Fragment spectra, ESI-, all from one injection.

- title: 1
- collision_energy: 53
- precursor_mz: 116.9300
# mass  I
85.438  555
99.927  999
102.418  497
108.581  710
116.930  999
Reads as inorganic or metal-containing ion. A better scan would help confirm this. The spectrum may be mixed. Elutes at 1243 s.

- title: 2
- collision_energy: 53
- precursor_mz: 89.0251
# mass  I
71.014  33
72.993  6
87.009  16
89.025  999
Likely formula C3H6O3 ([M-H]-, ion C3H5O3-). Elutes at 1233 s.
Candidates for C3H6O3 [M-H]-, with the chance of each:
Lactic acid, CC(O)C(=O)O, p=17%
1,1-dihydroxypropan-2-one, CC(=O)C(O)O, p=8%
Dihydroxyacetone, O=C(CO)CO, p=6%
prop-2-ene-1,1,2-triol, C=C(O)C(O)O, p=5%
3,3-dihydroxypropanal, O=CCC(O)O, p=4%
not listed, p=60%
Peak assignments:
89.025 = precursor
72.993 = C2HO3-
71.014 = C3H3O2-

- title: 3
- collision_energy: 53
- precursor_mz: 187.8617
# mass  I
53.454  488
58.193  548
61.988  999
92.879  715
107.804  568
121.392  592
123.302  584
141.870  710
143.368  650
Reads as inorganic or metal-containing ion. A better scan would help confirm this. Elutes at 1266 s.

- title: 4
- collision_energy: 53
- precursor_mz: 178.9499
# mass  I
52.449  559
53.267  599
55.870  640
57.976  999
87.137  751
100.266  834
Reads as inorganic or metal-containing ion. A better scan would help confirm this. The spectrum may be mixed. Elutes at 1223 s.

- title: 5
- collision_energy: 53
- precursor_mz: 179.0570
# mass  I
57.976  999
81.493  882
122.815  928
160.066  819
Ion formula probably C7H7N4O2-. Another ion of the same compound would help confirm this. Some main peaks are unassigned, so the spectrum may be mixed. The spectrum may be mixed. Elutes at 1270 s.

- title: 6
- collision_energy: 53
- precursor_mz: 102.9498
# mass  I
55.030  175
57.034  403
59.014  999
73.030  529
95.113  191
Formula: undetermined. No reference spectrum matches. The spectrum may be mixed. Elutes at 1246 s.

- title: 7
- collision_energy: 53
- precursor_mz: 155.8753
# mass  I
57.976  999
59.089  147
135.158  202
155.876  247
Reads as inorganic or metal-containing ion. A better scan would help confirm this. Elutes at 1233 s.

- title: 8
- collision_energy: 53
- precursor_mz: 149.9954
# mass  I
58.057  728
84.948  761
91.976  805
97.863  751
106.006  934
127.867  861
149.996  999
Reads as inorganic or metal-containing ion. Elutes at 1236 s.

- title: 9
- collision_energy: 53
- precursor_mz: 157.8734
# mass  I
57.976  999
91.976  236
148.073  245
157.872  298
Reads as inorganic or metal-containing ion. A better scan would help confirm this. Elutes at 1253 s.

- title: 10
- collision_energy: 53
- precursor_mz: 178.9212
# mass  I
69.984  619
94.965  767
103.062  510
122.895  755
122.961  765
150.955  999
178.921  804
Reads as inorganic or metal-containing ion. The spectrum may be mixed. Elutes at 1227 s.

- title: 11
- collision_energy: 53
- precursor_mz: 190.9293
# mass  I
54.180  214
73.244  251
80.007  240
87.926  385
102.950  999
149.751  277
Reads as inorganic or metal-containing ion. A better scan would help confirm this. Elutes at 1236 s.

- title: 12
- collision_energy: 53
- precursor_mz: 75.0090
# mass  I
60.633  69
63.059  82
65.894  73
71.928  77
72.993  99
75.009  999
Ion formula probably C2H3O3-. Elutes at 1259 s.

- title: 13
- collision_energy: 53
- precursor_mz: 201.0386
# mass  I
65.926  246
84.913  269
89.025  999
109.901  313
Reads as inorganic or metal-containing ion. Elutes at 1230 s.

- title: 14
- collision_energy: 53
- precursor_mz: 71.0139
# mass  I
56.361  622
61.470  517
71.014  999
Ion formula probably C3H3O2-. Another ion of the same compound would help confirm this. Elutes at 1253 s.

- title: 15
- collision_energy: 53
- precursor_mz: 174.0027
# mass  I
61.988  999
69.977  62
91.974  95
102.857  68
Reads as inorganic or metal-containing ion. Elutes at 1237 s.

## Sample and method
Source: Rattus norvegicus
MS platform: Thermo Q Exactive Orbitrap
Health: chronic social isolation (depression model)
Treatment: vehicle (saline)
Time: 3 weeks treatment
Material: serum
This injection: group: Chronic social isolation; chromatography: HILIC; SeQuant ZIC-HILIC (150 x 2.1mm,5um)
Data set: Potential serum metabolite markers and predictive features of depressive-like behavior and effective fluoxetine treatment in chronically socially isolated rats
